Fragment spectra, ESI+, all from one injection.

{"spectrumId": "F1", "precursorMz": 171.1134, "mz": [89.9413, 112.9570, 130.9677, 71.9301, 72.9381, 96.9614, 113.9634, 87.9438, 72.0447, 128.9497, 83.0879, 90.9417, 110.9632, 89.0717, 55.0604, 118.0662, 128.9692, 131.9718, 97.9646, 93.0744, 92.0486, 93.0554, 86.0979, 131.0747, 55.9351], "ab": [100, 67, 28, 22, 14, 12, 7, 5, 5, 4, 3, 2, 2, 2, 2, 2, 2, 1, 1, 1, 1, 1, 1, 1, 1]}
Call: Best ion formula, uncertain: C8H15N2O2+. Much of the strong signal is not assigned to this ion.

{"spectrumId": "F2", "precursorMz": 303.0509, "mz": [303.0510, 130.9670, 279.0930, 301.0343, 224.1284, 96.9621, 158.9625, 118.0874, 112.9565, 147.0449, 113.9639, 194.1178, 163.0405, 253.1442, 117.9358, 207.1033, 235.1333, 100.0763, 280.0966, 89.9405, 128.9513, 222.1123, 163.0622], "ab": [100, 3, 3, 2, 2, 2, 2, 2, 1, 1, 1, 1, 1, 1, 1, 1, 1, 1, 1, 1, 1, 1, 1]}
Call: Best ion formula, uncertain: C15H11O7+. May be an in-source fragment.

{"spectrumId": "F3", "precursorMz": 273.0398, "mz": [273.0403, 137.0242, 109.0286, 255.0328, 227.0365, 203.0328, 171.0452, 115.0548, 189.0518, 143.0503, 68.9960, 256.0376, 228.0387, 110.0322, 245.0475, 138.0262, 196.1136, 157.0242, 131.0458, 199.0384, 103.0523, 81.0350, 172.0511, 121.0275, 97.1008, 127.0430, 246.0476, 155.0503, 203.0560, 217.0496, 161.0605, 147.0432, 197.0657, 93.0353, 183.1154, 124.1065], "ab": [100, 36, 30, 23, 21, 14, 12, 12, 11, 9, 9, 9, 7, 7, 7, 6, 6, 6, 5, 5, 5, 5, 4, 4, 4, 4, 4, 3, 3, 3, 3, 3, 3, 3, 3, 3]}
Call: Ion formula C14H9O6+; adduct and structure open.
